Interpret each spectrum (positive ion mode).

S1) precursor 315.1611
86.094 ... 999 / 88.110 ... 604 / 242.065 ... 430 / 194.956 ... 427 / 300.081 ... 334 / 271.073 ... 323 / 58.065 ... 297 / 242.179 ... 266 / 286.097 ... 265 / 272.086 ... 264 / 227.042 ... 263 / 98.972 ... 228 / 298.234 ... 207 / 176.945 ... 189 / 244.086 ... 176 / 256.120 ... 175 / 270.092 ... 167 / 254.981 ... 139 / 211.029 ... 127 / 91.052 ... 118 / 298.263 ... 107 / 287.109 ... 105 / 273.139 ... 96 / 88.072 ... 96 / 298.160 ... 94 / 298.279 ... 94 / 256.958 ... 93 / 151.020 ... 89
Best ion formula, uncertain: C19H24ClN2+. RT = 11 s

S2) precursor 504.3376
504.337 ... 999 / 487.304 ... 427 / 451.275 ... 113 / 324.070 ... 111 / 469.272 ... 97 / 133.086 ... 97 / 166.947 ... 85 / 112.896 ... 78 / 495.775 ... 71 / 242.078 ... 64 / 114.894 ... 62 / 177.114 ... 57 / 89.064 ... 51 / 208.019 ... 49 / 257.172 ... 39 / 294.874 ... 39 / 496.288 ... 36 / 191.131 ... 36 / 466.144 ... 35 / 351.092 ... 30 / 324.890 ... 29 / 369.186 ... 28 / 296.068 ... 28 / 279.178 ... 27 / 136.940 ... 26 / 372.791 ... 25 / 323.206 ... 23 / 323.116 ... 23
Best ion formula, uncertain: C22H50NO11+. This spectrum alone may not be enough to confirm it. RT = 22 s

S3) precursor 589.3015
589.299 ... 999 precursor / 343.166 ... 148 C19H23N2O4+ / 301.154 ... 118 C17H21N2O3+ / 491.061 ... 54 / 180.100 ... 48 / 335.122 ... 41 C16H19N2O6+ / 466.232 ... 35 C26H32N3O5+ loss of C7H9NO / 490.829 ... 35 / 491.136 ... 31 / 351.097 ... 27 C19H15N2O5+ / 136.939 ... 26 / 540.255 ... 25 / 310.847 ... 23 / 553.201 ... 20 / 294.872 ... 19 / 114.894 ... 19 / 465.218 ... 19 C30H29N2O3+ loss of C3H12N2O3 / 292.881 ... 18 / 112.895 ... 18 / 218.944 ... 15 / 344.172 ... 14 / 464.222 ... 14 C31H30NO3+ loss of C2H11N3O3 / 393.191 ... 13 C22H25N4O3+ loss of C11H16O3 / 409.059 ... 12 / 409.147 ... 12 / 315.148 ... 12 C21H19N2O+ / 234.912 ... 12 / 392.855 ... 12
C33H41N4O6+; most likely C33H40N4O6 as [M+H]+. No structure assigned. Likely class: Tetrapyrroles and derivatives. RT = 23 s.
Chance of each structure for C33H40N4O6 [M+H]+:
- C=CC1=C(C)C(CC2=NC(=Cc3[nH]c(CC4NC(=O)C(C)=C4CC)c(C)c3CCC(=O)O)C(CCC(=O)O)=C2C)NC1=O: 34%
- CCC1=C(C)C(=Cc2[nH]c(Cc3[nH]c(C=C4NC(=O)C(C)=C4CC)c(C)c3CCC(=O)O)c(CCC(=O)O)c2C)NC1=O: 18%
- C=CC1=C(C)C(=O)NC1CC1=NC(=Cc2[nH]c(CC3NC(=O)C(CC)=C3C)c(C)c2CCC(=O)O)C(CCC(=O)O)=C1C: 6%
- other: 42%

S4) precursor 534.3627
499.326 ... 999 C27H47O8+ loss of H2O + NH3 / 534.361 ... 432 precursor / 517.335 ... 344 C27H49O9+ loss of NH3 / 413.253 ... 158 / 257.174 ... 104 C14H25O4+ / 243.160 ... 89 C13H23O4+ / 329.232 ... 52 C18H33O5+ / 343.249 ... 40 C19H35O5+ loss of C8H17NO4 / 229.143 ... 40 / 171.100 ... 30 / 157.086 ... 26 / 315.219 ... 26 / 441.290 ... 26 / 271.190 ... 23 / 125.095 ... 11
Best ion formula, uncertain: C27H52NO9+. RT = 30 s

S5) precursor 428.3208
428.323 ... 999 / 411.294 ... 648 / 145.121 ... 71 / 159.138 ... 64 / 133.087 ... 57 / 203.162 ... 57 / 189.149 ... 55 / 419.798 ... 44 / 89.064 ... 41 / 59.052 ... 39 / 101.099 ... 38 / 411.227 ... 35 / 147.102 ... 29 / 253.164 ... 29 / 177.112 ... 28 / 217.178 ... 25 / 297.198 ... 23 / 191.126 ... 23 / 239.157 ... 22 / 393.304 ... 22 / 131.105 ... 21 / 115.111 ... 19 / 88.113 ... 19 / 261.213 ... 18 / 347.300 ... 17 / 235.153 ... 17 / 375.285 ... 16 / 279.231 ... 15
Precursor loses NH3 to 411.294. Low-mass fragments fit 133.087 C6H13O3+. Ranked ion formulas (unconfirmed): C24H46NO3S+, score 0.16. RT = 32 s

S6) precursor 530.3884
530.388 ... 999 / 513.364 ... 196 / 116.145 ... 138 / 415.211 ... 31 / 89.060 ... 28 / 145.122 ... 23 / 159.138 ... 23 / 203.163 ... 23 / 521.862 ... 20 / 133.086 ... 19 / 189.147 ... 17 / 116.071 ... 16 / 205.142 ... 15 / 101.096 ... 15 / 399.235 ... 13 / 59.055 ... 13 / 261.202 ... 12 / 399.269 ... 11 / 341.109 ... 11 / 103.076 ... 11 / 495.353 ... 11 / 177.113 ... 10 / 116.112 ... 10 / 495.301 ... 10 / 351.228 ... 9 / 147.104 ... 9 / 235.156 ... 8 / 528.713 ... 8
Precursor loses NH3 to 513.364. Low-mass fragments fit 159.138 C9H19O2+, 116.071 C5H10NO2+, 101.096 C6H13O+, 89.060 C4H9O2+. RT = 33 s

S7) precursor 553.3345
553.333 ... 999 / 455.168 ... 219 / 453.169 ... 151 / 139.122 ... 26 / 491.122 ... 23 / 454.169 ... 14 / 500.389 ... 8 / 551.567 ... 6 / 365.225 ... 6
Best ion formula, uncertain: C28H50NaO9+. Another ion of the same compound would help confirm this. RT = 33 s

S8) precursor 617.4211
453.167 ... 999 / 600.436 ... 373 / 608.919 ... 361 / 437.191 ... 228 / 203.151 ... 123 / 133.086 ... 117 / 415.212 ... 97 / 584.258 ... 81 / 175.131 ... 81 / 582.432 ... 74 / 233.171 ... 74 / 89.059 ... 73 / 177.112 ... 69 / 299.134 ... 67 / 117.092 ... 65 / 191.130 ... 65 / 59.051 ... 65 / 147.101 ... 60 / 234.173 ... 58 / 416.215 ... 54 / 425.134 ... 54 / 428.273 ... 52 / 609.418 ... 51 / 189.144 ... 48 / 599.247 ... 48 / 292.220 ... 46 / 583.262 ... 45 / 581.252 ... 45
Low-mass fragments fit 133.086 C6H13O3+, 117.092 C6H13O2+. RT = 35 s

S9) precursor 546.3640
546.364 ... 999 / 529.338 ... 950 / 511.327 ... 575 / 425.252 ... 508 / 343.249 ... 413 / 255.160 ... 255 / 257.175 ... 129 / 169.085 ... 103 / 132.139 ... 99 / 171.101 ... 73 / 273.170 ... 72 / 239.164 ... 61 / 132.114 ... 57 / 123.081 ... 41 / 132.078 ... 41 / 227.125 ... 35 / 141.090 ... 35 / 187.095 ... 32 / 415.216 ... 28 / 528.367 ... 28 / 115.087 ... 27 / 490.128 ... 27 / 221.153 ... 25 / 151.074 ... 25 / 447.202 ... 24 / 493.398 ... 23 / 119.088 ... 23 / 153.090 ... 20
Precursor loses NH3 to 529.338, H2O + NH3 to 511.327. Low-mass fragments fit 132.139 C7H18NO+, 132.114 C5H14N3O+. RT = 45 s

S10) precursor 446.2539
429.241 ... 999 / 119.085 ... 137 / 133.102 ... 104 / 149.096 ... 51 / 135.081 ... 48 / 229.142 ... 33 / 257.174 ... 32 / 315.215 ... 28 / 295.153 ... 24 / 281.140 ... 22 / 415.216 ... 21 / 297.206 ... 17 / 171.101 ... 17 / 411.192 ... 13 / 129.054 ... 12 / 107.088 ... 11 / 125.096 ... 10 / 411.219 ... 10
Best ion formula, uncertain: C25H36NO6+. Another ion of the same compound would help confirm this. Much of the strong signal is not assigned to this ion. RT = 47 s

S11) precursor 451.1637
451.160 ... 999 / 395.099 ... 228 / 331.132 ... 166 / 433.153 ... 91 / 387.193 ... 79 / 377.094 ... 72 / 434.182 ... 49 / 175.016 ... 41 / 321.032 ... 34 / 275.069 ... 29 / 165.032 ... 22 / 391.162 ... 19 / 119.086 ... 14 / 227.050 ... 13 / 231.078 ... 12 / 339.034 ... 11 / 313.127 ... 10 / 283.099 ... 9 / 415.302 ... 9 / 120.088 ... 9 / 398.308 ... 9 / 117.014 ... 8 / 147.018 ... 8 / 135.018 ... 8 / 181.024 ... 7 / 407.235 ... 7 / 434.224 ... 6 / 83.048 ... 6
Precursor loses H2O to 433.153. Low-mass fragments fit 119.086 C9H11+. Ranked ion formulas (unconfirmed): C21H28N2O7P+, score 0.34. RT = 50 s

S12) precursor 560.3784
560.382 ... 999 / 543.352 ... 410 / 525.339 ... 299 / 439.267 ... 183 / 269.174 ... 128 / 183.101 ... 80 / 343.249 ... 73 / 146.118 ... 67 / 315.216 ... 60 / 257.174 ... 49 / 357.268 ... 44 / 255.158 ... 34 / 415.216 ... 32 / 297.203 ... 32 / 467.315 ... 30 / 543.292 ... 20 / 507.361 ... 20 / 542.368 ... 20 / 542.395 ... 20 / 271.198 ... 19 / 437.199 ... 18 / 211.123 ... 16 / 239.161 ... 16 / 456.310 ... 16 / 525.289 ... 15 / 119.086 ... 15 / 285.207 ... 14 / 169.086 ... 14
Precursor loses NH3 to 543.352, H2O + NH3 to 525.339. Low-mass fragments fit 146.118 C7H16NO2+. RT = 50 s

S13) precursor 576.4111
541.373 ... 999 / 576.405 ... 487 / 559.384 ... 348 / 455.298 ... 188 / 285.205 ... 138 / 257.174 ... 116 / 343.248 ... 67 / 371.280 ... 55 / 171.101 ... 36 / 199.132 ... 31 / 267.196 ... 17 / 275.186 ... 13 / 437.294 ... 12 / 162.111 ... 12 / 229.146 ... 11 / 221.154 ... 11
Precursor loses NH3 to 559.384, H2O + NH3 to 541.373. RT = 50 s

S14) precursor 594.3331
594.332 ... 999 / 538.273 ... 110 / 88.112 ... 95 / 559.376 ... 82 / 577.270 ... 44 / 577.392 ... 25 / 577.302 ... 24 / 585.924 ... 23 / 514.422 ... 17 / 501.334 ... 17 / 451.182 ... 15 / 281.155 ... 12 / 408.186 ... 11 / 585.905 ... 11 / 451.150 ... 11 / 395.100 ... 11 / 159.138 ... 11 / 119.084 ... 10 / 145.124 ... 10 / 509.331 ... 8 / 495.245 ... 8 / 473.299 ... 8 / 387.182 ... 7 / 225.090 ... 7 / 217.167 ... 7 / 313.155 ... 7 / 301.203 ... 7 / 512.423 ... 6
Precursor loses C4H8 to 538.273. Low-mass fragments fit 159.138 C9H19O2+, 88.112 C5H14N+. RT = 56 s

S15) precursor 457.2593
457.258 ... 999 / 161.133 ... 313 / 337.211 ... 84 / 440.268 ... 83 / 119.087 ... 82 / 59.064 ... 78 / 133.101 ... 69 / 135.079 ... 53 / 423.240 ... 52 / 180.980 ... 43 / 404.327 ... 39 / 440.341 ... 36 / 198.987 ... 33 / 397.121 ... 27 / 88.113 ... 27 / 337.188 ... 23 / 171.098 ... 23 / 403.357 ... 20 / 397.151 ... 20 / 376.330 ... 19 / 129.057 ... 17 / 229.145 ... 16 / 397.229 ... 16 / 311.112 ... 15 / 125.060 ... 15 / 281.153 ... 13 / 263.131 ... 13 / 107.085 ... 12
Low-mass fragments fit 161.133 C12H17+, 133.101 C10H13+. RT = 58 s

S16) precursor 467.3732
467.370 ... 999 precursor / 431.353 ... 919 C28H47O3+ loss of 2 H2O / 449.362 ... 800 C28H49O4+ loss of H2O / 413.343 ... 622 C28H45O2+ loss of 3 H2O / 403.353 ... 405 / 432.314 ... 124 / 450.139 ... 112 / 395.321 ... 111 / 414.299 ... 100 / 291.226 ... 96 / 389.335 ... 76 / 407.185 ... 71 / 450.328 ... 67 / 175.151 ... 65 / 449.203 ... 59 / 405.361 ... 56 / 385.336 ... 55 / 351.103 ... 53 / 215.180 ... 51 C16H23+ / 431.315 ... 44 / 387.332 ... 41 / 217.152 ... 41 / 133.060 ... 40 / 189.123 ... 39 / 333.289 ... 38 / 317.256 ... 37 / 109.106 ... 37 / 273.221 ... 35
The ion is C28H51O5+. A better scan would help confirm this. RT = 58 s

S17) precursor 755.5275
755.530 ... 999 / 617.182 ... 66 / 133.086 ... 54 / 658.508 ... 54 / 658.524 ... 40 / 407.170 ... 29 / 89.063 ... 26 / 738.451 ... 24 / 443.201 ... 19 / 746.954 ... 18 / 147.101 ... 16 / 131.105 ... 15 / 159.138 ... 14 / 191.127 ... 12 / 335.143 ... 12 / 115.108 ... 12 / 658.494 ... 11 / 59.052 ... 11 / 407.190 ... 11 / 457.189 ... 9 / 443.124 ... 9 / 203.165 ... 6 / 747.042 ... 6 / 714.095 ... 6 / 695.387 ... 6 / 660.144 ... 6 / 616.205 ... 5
Low-mass fragments fit 159.138 C9H19O2+, 133.086 C6H13O3+. Often a marker: 133.086 (polyethylene glycol unit); isomers are possible. RT = 59 s

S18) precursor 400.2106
88.113 ... 999 / 233.117 ... 366 C14H17O3+ loss of C9H13NO2 / 187.111 ... 320 C13H15O+ / 133.064 ... 306 C9H9O+ / 400.215 ... 244 precursor / 159.117 ... 151 C12H15+ / 383.185 ... 139 C23H27O5+ loss of NH3 / 88.076 ... 95 / 119.085 ... 86 C9H11+ / 169.101 ... 63 C13H13+ / 337.180 ... 63 C22H25O3+ loss of CH5NO2 / 157.103 ... 61 / 249.111 ... 28 / 144.094 ... 21 / 239.137 ... 16 / 83.050 ... 16 / 105.070 ... 14 / 383.316 ... 14 / 365.302 ... 12 / 145.104 ... 11 / 142.074 ... 11 / 102.127 ... 10
Best ion formula, uncertain: C23H30NO5+. RT = 61 s

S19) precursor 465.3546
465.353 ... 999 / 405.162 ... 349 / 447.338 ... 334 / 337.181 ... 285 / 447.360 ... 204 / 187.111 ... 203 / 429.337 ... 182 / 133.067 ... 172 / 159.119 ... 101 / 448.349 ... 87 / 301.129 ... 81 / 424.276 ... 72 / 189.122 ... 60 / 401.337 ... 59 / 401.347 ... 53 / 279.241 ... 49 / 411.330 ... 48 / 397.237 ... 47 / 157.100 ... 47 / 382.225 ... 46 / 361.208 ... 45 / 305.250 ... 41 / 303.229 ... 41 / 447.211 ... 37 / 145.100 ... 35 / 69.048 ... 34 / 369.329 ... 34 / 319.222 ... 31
Precursor loses CH2O2 + H2O to 401.337. Low-mass fragments fit 157.100 C12H13+, 145.100 C11H13+. RT = 63 s

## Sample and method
Sample origin: Homo sapiens
This injection: material: postmortem serum; method: positive mode; clinical group: Sudden Infant Death Syndrome
Study: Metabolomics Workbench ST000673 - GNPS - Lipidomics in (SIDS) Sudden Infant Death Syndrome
